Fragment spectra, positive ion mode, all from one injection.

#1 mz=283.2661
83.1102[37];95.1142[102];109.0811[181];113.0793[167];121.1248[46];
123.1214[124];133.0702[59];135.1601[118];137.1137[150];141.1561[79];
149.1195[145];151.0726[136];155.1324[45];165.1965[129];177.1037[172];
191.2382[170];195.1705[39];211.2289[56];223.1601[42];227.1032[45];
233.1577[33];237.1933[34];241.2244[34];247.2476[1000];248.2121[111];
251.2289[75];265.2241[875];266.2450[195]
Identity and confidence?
The ion is C18H35O2+. A better scan would help confirm this. Much of the strong signal is not assigned to this ion. It comes off at 21.9 min.

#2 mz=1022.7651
99.0810[66] C6H11O+;115.0763[217] C6H11O2+;117.0919[1000] C6H13O2+;139.9397[54];158.9063[49];
172.0107[50] C2H6NO8+;175.1345[261] C9H19O3+;180.8943[48];233.1740[66];253.2787[53];
304.3579[52];410.7083[52];847.9548[48]
What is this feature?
Tentatively CC(O)COC(C)COC(C)COC(C)COC(C)COC(C)COC(C)COC(C)COC(C)COC(C)COC(C)COC(C)COC(C)COC(C)COC(C)COC(C)COC(C)CO (C51H104O18, [M+NH4]+). It comes off at 22.0 min.
Possible structures for C51H104O18 [M+NH4]+ (probability): CC(O)COC(C)COC(C)COC(C)COC(C)COC(C)COC(C)COC(C)COC(C)COC(C)COC(C)COC(C)COC(C)COC(C)COC(C)COC(C)COC(C)CO, p=0.57 | something else, p=0.43

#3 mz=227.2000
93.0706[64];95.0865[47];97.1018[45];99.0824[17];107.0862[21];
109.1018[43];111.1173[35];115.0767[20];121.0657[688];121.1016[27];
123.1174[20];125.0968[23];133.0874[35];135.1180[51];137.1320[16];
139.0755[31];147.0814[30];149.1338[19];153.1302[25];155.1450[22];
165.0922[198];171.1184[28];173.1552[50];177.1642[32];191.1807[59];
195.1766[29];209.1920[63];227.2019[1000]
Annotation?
C14H27O2+; most likely C14H26O2 as [M+H]+. No structure assigned. It comes off at 22.0 min.

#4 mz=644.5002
117.0918[20];131.0710[31];133.0869[1000] C6H13O3+;175.0975[21];177.1134[267] C8H17O4+;
221.1400[40] C10H21O5+;459.2830[56] C20H43O11+
Best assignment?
[M+NH4]+ of C32H66O11; a weak lead is CCCCCCCCCCCCOCCOCCOCCOCCOCCOCCOCCOCCOCCOCCO or something close to it. Class: Organooxygen compounds. It comes off at 22.1 min.
Possible structures for C32H66O11 [M+NH4]+ (probability): CCCCCCCCCCCCOCCOCCOCCOCCOCCOCCOCCOCCOCCOCCO, p=0.68 | something else, p=0.32

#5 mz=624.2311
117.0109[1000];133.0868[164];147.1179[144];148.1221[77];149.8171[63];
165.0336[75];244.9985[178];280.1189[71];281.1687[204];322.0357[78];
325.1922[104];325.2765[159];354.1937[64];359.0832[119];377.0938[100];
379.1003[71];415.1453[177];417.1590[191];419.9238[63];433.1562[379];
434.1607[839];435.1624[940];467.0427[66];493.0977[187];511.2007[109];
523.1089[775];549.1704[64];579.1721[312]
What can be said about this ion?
Losses from the precursor: C2H7N to 579.1721. Low-mass fragments fit 147.1179 C11H15+, 133.0868 C6H13O3+. It comes off at 22.2 min.

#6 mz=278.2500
95.0863[49] C7H11+;109.1021[57] C8H13+;114.0923[17] C6H12NO+;121.1022[22] C9H13+;123.1178[78] C9H15+;
127.1127[29] C8H15O+;128.1080[19] C7H14NO+;135.1178[26] C10H15+;137.1335[42] C10H17+;141.1285[121] C9H17O+;
142.1239[18] C8H16NO+;149.1337[35] C11H17+;151.1492[25] C11H19+;154.1239[20] C9H16NO+;161.1338[17] C12H17+;
163.1494[45] C12H19+;168.1396[16] C10H18NO+;169.1598[17] C11H21O+;173.1341[19];176.1445[15];
177.1652[39] C13H21+;187.1496[18];219.2126[18] C16H27+;233.2282[19] C17H29+;243.2127[181] C18H27+;
260.2393[48] C18H30N+;261.2234[392] C18H29O+;278.2501[1000] C18H32NO+ (precursor)
Best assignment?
A weak lead: FA 18:3 amide, C18H31NO, [M+H]+. It comes off at 22.3 min.

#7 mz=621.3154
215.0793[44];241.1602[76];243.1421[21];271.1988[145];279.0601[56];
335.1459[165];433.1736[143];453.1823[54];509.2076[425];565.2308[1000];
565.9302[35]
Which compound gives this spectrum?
The ion is C33H51O7P2+. A better scan would help confirm this. Much of the strong signal is not assigned to this ion. It comes off at 22.6 min.

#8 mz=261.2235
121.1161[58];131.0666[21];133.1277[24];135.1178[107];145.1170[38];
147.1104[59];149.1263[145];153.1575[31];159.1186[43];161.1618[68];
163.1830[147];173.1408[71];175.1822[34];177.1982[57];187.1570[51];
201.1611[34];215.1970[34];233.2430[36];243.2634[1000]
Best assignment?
The ion is C18H29O+. A better scan would help confirm this. Much of the strong signal is not assigned to this ion. It comes off at 22.6 min.

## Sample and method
Species: Mus musculus
MS platform: LTQ Orbitrap Velos
Preparation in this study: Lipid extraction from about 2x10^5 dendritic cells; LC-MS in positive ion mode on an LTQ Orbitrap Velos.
Time: 24 h
Material: dendritic cells
Treatment: West Nile virus wild type (WNV-NY)
Method: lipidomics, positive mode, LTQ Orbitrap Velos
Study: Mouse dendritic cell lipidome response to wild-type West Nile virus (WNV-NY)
Keywords: omics, proteomics, West Nile virus
MassIVE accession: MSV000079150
